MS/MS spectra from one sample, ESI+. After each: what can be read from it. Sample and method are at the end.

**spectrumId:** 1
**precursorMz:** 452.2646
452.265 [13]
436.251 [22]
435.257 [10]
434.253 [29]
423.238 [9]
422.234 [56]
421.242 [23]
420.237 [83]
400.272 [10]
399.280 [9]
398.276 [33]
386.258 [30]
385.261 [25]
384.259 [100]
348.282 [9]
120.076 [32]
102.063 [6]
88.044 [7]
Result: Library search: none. No confident formula. Mass differences fit H2O to 434.253, CH4O to 420.237. tR 4.7 min.

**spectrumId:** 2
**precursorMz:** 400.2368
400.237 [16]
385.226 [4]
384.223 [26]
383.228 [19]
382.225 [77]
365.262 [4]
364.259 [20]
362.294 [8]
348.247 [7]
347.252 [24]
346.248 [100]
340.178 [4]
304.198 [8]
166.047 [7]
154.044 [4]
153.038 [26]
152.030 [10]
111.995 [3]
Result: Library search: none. No confident formula. Mass differences fit H2O to 382.225, HCl to 364.259. tR 4.9 min.

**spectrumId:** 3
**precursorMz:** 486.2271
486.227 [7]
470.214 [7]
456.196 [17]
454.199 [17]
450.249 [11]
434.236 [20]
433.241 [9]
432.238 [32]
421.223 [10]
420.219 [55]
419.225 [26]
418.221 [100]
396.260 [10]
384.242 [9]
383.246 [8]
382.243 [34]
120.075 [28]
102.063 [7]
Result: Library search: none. No confident formula. Mass differences fit CH4O to 454.199, HCl to 450.249. tR 4.2 min.

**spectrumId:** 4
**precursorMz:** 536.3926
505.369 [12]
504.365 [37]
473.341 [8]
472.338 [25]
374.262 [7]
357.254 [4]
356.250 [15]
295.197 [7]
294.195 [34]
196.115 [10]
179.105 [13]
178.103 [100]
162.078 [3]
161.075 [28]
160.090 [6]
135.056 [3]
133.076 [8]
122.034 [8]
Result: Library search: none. No confident formula. Mass differences fit CH4O to 504.365. Small ions: 133.076 C8H9N2+. tR 4.2 min.

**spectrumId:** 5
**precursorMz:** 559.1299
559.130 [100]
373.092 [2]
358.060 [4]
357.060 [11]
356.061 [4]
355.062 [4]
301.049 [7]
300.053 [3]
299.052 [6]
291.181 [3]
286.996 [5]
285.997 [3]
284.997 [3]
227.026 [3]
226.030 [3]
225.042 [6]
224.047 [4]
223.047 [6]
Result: Best ion formula, uncertain: C26H25ClN6NaO3S+. A better scan would help confirm this. tR 5.0 min.
Assigned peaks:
- 299.052 C20H11OS+
- 373.092 C15H17ClN5NaO3+•
- 559.130 C26H25ClN6NaO3S+ precursor
Chance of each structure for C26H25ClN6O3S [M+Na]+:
- N#CCCN(C1CCCC1)S(=O)(=O)c1ccc(Nc2ncc3c(n2)-c2ccc(Cl)cc2NC(=O)C3)cc1: 0.08
- [C-]#[N+]CCN(C1CCCC1)S(=O)(=O)c1ccc(Nc2ncc3c(n2)-c2ccc(Cl)cc2NC(=O)C3)cc1: 0.03
- something else: 0.89

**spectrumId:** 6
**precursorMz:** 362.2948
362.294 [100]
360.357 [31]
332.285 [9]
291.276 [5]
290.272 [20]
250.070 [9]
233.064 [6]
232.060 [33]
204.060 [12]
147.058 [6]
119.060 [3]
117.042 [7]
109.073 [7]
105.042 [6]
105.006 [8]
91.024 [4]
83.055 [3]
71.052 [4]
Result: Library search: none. No confident formula. Mass differences fit CH2O to 332.285. Small ions: 119.060 C7H7N2+. tR 4.6 min.

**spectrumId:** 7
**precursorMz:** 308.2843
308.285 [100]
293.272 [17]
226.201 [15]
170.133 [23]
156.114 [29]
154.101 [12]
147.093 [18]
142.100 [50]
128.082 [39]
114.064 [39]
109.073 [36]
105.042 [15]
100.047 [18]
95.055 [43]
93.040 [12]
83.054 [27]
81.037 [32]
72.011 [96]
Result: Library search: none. No confident formula. tR 4.6 min.

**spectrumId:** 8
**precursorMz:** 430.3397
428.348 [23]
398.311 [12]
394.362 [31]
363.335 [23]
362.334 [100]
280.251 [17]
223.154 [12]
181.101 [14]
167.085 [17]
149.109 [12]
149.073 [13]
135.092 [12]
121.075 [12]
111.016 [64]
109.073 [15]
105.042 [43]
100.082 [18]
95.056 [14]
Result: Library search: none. No confident formula. Mass differences fit HCl to 394.362. Small ions: 135.092 C8H11N2+. tR 5.5 min.

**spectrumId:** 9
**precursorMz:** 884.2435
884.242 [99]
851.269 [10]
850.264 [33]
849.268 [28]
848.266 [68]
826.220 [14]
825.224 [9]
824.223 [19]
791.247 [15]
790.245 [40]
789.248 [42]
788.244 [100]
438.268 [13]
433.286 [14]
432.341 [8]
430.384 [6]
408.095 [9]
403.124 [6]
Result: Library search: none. No confident formula. Mass differences fit HCl to 848.266, C2H4O2 to 824.223. tR 4.0 min.

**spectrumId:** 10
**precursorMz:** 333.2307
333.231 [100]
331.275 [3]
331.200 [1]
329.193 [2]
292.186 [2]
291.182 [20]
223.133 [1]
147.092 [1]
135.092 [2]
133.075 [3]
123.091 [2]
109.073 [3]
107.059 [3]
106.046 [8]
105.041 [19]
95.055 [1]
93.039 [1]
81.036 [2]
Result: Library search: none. No confident formula. Mass differences fit C3H6 to 291.182. Small ions: 147.092 C9H11N2+. tR 4.3 min.

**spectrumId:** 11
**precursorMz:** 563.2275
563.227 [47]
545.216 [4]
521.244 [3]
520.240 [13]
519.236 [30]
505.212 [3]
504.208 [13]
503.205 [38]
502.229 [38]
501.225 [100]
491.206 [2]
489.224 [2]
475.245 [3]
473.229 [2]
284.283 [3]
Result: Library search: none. No confident formula. Mass differences fit CO2 to 519.236, C2H4O2 to 503.205. tR 5.2 min.

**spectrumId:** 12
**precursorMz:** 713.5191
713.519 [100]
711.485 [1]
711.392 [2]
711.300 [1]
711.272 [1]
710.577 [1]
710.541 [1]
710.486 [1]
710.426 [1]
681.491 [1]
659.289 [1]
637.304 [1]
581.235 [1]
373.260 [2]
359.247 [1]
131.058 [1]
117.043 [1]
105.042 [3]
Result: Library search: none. No confident formula. Mass differences fit CH4O to 681.491. tR 4.8 min.

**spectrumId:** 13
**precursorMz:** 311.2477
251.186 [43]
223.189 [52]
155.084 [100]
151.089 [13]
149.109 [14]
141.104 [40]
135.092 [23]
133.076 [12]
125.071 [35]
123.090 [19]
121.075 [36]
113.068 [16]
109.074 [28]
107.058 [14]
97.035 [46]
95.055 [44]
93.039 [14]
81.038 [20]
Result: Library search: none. No confident formula. Small ions: 133.076 C8H9N2+. tR 4.3 min.

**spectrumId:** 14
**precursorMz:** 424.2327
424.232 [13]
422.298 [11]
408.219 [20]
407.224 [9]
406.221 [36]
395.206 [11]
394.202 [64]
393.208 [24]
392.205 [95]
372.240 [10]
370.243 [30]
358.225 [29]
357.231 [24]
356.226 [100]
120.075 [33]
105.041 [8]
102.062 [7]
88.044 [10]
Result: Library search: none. No confident formula. Mass differences fit H2O to 406.221, CH4O to 392.205. tR 3.8 min.

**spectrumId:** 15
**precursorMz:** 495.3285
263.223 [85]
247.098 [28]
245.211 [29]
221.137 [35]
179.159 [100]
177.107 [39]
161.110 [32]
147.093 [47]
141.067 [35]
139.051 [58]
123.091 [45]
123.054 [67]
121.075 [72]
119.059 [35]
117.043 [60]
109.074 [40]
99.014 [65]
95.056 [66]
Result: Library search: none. No confident formula. tR 5.0 min.

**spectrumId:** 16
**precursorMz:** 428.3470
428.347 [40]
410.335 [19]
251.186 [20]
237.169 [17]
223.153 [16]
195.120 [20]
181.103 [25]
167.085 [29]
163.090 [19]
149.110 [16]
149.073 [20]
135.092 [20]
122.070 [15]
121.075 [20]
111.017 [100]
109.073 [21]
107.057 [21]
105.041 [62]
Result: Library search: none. No confident formula. Mass differences fit H2O to 410.335. Small ions: 135.092 C8H11N2+. tR 5.5 min.

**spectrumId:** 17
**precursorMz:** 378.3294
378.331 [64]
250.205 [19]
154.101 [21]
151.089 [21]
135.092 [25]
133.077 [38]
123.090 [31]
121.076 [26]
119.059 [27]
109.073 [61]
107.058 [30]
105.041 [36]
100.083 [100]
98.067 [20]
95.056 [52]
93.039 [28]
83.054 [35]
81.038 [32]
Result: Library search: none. No confident formula. Small ions: 135.092 C8H11N2+, 133.077 C8H9N2+, 121.076 C7H9N2+. tR 4.1 min.

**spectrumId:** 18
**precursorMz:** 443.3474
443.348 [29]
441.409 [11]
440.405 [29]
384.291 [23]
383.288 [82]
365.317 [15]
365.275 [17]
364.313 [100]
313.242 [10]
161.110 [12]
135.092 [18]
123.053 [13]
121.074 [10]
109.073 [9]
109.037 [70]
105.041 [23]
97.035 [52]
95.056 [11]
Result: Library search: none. No confident formula. Small ions: 135.092 C8H11N2+. tR 5.2 min.

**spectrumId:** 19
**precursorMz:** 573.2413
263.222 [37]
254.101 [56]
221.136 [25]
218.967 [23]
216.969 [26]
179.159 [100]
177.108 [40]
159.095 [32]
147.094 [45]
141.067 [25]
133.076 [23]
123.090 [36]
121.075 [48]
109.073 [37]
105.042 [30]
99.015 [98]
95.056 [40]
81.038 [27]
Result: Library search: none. No confident formula. Small ions: 133.076 C8H9N2+. tR 5.5 min.

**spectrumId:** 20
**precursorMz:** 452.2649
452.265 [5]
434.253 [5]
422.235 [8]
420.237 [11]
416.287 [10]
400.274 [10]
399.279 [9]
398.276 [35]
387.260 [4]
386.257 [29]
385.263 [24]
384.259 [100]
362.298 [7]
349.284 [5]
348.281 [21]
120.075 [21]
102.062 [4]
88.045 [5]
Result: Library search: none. No confident formula. Mass differences fit CH4O to 420.237, HCl to 416.287. tR 3.9 min.

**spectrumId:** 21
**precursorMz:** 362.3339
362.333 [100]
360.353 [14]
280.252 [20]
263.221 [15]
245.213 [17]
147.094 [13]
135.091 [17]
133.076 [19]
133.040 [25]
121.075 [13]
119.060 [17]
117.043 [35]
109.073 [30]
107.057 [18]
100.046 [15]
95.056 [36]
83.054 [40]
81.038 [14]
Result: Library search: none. No confident formula. Small ions: 135.091 C8H11N2+, 133.076 C8H9N2+, 119.060 C7H7N2+. tR 4.1 min.

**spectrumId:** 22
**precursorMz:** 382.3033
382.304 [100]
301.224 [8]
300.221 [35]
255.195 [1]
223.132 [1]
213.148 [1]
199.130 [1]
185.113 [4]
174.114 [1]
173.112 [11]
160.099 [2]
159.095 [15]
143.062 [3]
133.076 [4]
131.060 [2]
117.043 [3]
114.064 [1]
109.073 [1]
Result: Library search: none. No confident formula. Small ions: 133.076 C8H9N2+, 131.060 C8H7N2+. tR 4.7 min.

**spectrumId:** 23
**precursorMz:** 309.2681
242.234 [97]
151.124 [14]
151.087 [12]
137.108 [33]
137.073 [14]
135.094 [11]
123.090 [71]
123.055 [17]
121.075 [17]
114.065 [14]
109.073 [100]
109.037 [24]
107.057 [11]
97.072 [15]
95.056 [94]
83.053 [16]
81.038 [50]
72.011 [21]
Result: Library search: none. No confident formula. tR 5.3 min.

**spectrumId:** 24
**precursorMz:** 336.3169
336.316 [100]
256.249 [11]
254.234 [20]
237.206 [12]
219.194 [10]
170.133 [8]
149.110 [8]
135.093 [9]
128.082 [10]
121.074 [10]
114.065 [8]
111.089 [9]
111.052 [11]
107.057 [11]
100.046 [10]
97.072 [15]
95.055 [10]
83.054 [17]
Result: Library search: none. No confident formula. Small ions: 128.082 C5H10N3O+. tR 5.3 min.

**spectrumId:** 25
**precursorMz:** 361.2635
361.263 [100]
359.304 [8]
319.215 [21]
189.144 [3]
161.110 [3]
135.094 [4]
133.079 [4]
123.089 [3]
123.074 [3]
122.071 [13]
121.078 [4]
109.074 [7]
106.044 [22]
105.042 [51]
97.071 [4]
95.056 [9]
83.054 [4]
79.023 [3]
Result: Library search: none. No confident formula. Mass differences fit C3H6 to 319.215. Small ions: 122.071 C6H8N3+. tR 5.1 min.

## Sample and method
Sample origin: Moorena bouillonii
Instrument: impact HD
Extract: dichloromethane-methanol (2:1)
Material: cyanobacterial biomass
Shrimp association: shrimp
Setting: Guam
Latitude and longitude as deposited: 13.32 N, 144.65 E
Project: Moorena bouillonii extracts
MassIVE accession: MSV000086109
